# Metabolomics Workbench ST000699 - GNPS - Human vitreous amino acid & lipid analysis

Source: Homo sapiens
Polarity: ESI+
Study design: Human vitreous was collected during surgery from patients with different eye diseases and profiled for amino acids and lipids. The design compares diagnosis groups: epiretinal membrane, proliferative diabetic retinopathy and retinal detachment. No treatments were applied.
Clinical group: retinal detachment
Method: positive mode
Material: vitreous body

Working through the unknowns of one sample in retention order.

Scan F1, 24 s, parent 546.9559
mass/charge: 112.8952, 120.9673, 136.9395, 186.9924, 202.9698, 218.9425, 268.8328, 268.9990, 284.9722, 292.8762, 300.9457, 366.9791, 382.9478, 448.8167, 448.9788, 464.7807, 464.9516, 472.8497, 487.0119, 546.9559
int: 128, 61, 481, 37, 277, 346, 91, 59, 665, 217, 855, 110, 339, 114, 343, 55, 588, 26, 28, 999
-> Likely inorganic or metal-containing ion. (p = 0.80)

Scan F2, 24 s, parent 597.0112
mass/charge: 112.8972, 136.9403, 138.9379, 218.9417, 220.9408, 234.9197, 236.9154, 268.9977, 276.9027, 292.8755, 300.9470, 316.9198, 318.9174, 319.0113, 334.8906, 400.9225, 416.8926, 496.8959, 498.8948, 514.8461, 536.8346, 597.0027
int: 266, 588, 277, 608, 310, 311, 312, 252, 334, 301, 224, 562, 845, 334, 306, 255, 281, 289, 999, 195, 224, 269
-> Likely inorganic or metal-containing ion. (p = 0.80)

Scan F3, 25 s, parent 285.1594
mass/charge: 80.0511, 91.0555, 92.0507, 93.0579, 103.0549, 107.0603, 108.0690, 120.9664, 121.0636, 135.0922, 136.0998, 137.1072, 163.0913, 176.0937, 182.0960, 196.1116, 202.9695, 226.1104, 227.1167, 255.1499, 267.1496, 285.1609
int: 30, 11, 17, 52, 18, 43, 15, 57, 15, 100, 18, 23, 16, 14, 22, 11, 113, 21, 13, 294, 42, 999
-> [M+H]+ of C17H20N2O2, probably tropicamide, CCN(Cc1ccncc1)C(=O)C(CO)c1ccccc1. (p = 0.87).
Candidates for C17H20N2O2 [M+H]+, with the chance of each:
  tropicamide, CCN(Cc1ccncc1)C(=O)C(CO)c1ccccc1: 0.87
  3-hydroxy-2-phenyl-N-(1-pyridin-4-ylpropyl)propanamide, CCC(NC(=O)C(CO)c1ccccc1)c1ccncc1: 0.03
  something else: 0.10
Peaks:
  285.1609 = C17H21N2O2+ (precursor)
  267.1496 = C17H19N2O+
  255.1499 = C16H19N2O+
  227.1167 = C14H15N2O+
  182.0960 = C13H12N+
  137.1072 = C8H13N2+ from *N(CC)Cc1ccncc1
  135.0922 = C8H11N2+ from *N(CC)Cc1ccncc1
  121.0636 = C8H9O+ from *C(CO)c1ccccc1
  107.0603 = C6H7N2+
  103.0549 = C8H7+
  92.0507 = C6H6N+ from *Cc1ccncc1

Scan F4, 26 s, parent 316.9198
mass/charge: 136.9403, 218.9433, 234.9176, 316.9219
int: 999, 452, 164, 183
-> Reads as salt cluster ion (C4H9O8PNaK2+). (p = 0.97)

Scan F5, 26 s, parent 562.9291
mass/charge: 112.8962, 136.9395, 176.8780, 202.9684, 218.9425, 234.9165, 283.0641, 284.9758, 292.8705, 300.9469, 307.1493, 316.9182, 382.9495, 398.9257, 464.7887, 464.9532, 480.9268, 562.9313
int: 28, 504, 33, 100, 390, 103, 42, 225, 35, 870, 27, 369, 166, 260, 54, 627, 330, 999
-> Likely inorganic or metal-containing ion. (p = 0.80)

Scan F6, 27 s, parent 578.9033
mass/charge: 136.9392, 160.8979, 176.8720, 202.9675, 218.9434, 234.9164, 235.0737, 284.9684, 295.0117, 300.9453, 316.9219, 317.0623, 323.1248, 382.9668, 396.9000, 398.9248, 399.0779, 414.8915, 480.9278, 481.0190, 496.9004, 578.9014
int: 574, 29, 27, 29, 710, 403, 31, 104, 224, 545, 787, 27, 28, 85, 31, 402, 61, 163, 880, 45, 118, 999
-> Likely inorganic or metal-containing ion. (p = 0.80)

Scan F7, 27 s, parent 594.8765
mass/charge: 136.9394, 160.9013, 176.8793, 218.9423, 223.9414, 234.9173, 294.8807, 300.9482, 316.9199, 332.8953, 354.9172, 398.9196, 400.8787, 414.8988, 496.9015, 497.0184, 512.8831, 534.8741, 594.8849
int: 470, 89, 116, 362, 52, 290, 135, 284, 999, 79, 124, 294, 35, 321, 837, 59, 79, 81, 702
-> Likely inorganic or metal-containing ion. (p = 0.80)

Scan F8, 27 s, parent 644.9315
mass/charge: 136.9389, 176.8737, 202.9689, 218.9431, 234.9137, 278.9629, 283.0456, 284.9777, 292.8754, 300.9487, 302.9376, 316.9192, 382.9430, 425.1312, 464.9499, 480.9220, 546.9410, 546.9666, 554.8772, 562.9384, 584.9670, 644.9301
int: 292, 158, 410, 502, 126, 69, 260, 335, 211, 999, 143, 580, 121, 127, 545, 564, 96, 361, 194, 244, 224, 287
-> Likely inorganic or metal-containing ion. (p = 0.80)

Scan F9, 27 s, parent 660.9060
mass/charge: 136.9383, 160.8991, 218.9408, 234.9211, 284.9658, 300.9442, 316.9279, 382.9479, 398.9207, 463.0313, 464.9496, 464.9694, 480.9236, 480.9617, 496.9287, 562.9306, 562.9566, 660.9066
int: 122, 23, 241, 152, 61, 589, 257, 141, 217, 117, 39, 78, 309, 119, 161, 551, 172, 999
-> Likely inorganic or metal-containing ion. This scan alone may not settle the call. (p = 0.78)

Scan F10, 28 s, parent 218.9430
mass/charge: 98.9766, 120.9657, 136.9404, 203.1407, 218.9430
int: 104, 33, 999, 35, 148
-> Likely inorganic or metal-containing ion. (p = 0.80)

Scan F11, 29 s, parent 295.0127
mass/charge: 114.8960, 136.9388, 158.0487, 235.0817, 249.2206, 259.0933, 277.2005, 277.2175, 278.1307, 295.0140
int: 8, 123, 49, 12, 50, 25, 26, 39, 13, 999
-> Likely inorganic or metal-containing ion. This scan alone may not settle the call. (p = 0.78)

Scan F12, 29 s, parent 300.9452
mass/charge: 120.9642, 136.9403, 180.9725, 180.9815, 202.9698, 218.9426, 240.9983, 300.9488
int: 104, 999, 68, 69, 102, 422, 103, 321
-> Likely inorganic or metal-containing ion. (p = 0.80)

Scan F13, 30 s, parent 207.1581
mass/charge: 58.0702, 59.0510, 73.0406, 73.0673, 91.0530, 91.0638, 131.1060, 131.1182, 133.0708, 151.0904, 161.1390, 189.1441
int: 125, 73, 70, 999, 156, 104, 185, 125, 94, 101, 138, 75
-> The ion is C10H23O4+. This scan alone may not settle the call.

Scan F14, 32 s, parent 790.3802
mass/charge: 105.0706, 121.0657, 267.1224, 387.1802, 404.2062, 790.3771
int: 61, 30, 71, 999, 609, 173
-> Tentative composition C44H56NO12+. Another ion of the same compound would help confirm this. (p = 0.79).
Peaks:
  790.3771 = C44H56NO12+ (precursor)
  404.2062 = C22H30NO6+
  387.1802 = C22H27O6+
  267.1224 = C14H19O5+
  105.0706 = C8H9+

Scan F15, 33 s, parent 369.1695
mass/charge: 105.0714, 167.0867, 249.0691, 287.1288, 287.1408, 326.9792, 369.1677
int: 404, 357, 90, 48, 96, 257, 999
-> Tentative composition C22H25O5+. Another ion of the same compound would help confirm this.

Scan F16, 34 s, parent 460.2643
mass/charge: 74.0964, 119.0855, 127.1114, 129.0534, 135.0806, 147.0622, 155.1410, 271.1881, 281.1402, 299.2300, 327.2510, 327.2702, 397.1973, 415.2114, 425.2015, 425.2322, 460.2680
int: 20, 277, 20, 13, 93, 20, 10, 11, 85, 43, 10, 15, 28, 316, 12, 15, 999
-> Tentative composition C26H38NO6+. (p = 0.59).
Peaks:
  460.2680 = C26H38NO6+ (precursor)
  425.2322 = C26H33O5+
  415.2114 = C24H31O6+
  327.2702 = C23H35O+
  281.1402 = C15H21O5+
  135.0806 = C9H11O+
  129.0534 = C6H9O3+
  127.1114 = C8H15O+
  119.0855 = C9H11+
  74.0964 = C4H12N+

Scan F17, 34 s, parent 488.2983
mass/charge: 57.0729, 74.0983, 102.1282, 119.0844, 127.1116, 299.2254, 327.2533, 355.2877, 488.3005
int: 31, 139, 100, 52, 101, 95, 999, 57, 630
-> By mass alone: 102.1282 C6H16N+. Tentative formulas, best first: C28H42NO6+ 0.14. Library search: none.

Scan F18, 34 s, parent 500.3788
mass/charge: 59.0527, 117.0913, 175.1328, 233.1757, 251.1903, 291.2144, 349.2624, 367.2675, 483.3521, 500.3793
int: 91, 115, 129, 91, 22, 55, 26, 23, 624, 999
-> [M+NH4]+ of C24H50O9; a weak lead is PPG (8), CC(O)COC(C)COC(C)COC(C)COC(C)COC(C)COC(C)COC(C)CO or something close to it. Likely class: Organooxygen compounds. (p = 0.68).
Candidates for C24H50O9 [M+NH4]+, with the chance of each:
  PPG (8), CC(O)COC(C)COC(C)COC(C)COC(C)COC(C)COC(C)COC(C)CO: 0.20
  CC(O)COC(C)COC(C)COC(C)COCC(C)OCC(C)OCC(C)OCC(C)O: 0.07
  OCCCOCCCOCCCOCCCOCCCOCCCOCCCOCCCO: 0.06
  something else: 0.67
Peaks:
  500.3793 = C24H54NO9+ (precursor)
  483.3521 = C24H51O9+
  233.1757 = C12H25O4+
  175.1328 = C9H19O3+
  117.0913 = C6H13O2+

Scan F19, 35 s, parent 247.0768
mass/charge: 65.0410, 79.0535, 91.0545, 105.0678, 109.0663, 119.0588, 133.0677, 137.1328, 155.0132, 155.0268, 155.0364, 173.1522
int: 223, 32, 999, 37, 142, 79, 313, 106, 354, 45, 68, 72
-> By mass alone: 91.0545 C7H7+. Often a marker: 91.0545 (benzyl or tropylium); isomers are possible. No formula scored well. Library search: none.

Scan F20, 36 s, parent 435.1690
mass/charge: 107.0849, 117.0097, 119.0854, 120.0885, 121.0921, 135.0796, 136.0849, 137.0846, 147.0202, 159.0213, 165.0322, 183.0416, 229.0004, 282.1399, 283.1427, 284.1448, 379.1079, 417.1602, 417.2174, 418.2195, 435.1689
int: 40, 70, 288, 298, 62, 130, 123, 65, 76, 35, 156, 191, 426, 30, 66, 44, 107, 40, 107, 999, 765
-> Tentative composition C19H33O7P2+.

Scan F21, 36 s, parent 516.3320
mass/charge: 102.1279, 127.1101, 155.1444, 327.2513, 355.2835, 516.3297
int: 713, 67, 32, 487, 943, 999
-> Tentative formulas, best first: C30H46NO6+ 0.67. Assuming C30H46NO6+: assigned ions: 355.2835 C21H39O4+, 327.2513 C19H35O4+, 102.1279 C6H16N+. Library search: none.

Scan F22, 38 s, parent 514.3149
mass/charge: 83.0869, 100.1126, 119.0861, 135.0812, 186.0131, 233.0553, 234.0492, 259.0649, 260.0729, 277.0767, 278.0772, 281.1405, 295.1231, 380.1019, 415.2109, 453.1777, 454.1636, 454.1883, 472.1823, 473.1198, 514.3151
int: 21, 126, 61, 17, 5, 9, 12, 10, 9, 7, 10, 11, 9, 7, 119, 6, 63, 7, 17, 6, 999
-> By mass alone: 119.0861 C9H11+, 100.1126 C6H14N+, 83.0869 C6H11+. No formula scored well. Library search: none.
